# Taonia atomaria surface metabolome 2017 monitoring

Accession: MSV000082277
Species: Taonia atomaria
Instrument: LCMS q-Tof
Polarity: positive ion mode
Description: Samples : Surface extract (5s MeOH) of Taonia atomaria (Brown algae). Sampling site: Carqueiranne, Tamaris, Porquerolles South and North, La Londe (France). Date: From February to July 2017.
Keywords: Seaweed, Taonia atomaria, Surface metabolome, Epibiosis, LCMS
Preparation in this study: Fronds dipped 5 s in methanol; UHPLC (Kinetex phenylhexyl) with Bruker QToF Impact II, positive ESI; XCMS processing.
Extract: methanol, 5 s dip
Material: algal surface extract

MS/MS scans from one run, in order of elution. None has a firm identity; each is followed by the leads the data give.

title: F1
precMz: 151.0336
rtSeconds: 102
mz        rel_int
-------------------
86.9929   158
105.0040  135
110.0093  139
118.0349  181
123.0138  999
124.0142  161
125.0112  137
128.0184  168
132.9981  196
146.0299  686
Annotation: No annotation.

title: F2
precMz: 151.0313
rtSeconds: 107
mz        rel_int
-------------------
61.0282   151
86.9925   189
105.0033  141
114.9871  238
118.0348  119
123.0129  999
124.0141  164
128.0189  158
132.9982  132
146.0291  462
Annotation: Unassigned.

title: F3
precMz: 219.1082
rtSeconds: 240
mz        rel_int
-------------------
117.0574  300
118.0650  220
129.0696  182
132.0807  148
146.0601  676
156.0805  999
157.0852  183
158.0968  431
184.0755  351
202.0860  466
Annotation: Low-mass fragments fit 158.0968 C11H12N+.

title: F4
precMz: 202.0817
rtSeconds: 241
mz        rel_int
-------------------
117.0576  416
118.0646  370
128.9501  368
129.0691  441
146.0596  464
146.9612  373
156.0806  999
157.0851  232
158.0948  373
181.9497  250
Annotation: Low-mass fragments fit 129.0691 C10H9+, 118.0646 C8H8N+.

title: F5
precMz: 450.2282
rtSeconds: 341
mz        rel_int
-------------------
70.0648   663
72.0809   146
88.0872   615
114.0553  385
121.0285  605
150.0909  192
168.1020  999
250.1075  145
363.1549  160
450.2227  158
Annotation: Low-mass fragments fit 114.0553 C5H8NO2+, 88.0872 C3H10N3+, 72.0809 C4H10N+, 70.0648 C4H8N+. Commonly read as 70.0648 (proline immonium), though other structures fit.

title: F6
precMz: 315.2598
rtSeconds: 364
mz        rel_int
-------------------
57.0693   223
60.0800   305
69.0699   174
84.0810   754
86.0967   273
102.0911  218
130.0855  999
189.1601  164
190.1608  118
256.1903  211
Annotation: Low-mass fragments fit 86.0967 C5H12N+, 84.0810 C5H10N+, 69.0699 C5H9+, 60.0800 C3H10N+, 57.0693 C4H9+. Commonly read as 86.0967 (leucine or isoleucine immonium), 84.0810 (lysine or pipecolate immonium), though other structures fit.

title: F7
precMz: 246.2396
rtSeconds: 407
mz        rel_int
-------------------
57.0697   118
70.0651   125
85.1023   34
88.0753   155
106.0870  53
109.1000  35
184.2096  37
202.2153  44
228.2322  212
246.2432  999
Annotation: Tentative composition C14H32NO2+.
Possible structures (probability): 2-[decyl(2-hydroxyethyl)amino]ethanol, CCCCCCCCCCN(CCO)CCO as [M+H]+, p=34%; Myristic acid, CCCCCCCCCCCCCC(=O)O as [M+NH4]+, p=17%; other, p=49%
Peak assignments: 57.0697: C4H9+ (C10H23NO2 lost); 70.0651: C4H8N+ (C10H24O2 lost); 88.0753: C4H10NO+ (C10H22O lost); 106.0870: C4H12NO2+ (C10H20 lost); 202.2153: C12H28NO+ (C2H4O lost); 228.2322: C14H30NO+ (H2O lost); 246.2432: C14H32NO2+ (precursor)

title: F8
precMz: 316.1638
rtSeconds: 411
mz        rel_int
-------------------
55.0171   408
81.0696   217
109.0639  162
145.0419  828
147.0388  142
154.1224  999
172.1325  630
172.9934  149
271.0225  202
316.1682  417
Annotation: Tentative composition C17H22N3O3+.
Possible structures for C17H21N3O3 [M+H]+ (probability): CCC1CCCCN1C(=O)COC(=O)c1n[nH]c2ccccc12, p=9%; CC1CC(C)CN(C(=O)COC(=O)c2n[nH]c3ccccc23)C1, p=5%; other, p=86%
Peak assignments: 55.0171: C3H3O+; 81.0696: C6H9+; 109.0639: C7H9O+; 154.1224: C9H16NO+ (C8H6N2O2 lost); 172.1325: C9H18NO2+ (C8H4N2O lost); 316.1682: C17H22N3O3+ (precursor)

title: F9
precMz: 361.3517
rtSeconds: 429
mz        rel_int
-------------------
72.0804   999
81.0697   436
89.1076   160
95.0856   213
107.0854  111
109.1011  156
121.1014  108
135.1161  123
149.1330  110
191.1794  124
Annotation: Low-mass fragments fit 149.1330 C11H17+, 135.1161 C10H15+, 121.1014 C9H13+, 109.1011 C8H13+, 107.0854 C8H11+, 95.0856 C7H11+, 89.1076 C4H13N2+, 81.0697 C6H9+, 72.0804 C4H10N+.

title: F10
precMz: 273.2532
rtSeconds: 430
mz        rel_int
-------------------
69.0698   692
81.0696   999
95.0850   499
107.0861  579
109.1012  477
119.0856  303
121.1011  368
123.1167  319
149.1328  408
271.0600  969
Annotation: Low-mass fragments fit 123.1167 C9H15+, 95.0850 C7H11+, 81.0696 C6H9+, 69.0698 C5H9+.

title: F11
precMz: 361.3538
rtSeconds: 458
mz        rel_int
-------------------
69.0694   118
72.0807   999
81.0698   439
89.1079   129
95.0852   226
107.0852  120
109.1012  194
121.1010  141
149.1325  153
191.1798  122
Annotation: Tentative composition C24H45N2+.
Peak assignments: 69.0694: C5H9+; 72.0807: C4H10N+; 81.0698: C6H9+; 89.1079: C4H13N2+; 95.0852: C7H11+; 107.0852: C8H11+; 109.1012: C8H13+; 121.1010: C9H13+; 149.1325: C11H17+; 191.1798: C14H23+ (C10H22N2 lost)

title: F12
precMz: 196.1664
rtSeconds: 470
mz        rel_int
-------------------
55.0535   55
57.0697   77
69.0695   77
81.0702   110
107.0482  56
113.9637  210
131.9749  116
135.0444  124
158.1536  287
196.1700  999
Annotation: Low-mass fragments fit 57.0697 C4H9+.

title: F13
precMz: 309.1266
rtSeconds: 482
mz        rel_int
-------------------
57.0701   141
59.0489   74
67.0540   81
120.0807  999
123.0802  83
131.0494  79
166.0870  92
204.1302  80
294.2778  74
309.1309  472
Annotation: Tentative formulas, best first: C11H21N2O8+ (71% of fragment height). Top candidate: [M+H]+ of C11H20N2O8. Assuming C11H21N2O8+: peaks explained: 166.0870 C9H12NO2+, 131.0494 C9H7O+, 123.0802 C8H11O+, 120.0807 C8H10N+, 67.0540 C5H7+, 59.0489 C3H7O+, 57.0701 C4H9+.

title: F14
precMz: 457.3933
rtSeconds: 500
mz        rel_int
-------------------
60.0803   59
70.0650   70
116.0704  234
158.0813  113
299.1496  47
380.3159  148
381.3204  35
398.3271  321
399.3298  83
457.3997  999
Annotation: Low-mass fragments fit 158.0813 C7H12NO3+, 116.0704 C5H10NO2+, 70.0650 C4H8N+, 60.0803 C3H10N+. Commonly read as 70.0650 (proline immonium), though other structures fit.

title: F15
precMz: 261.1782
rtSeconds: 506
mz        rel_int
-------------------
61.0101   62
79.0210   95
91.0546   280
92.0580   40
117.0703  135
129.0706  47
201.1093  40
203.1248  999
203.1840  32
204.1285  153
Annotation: Unassigned.
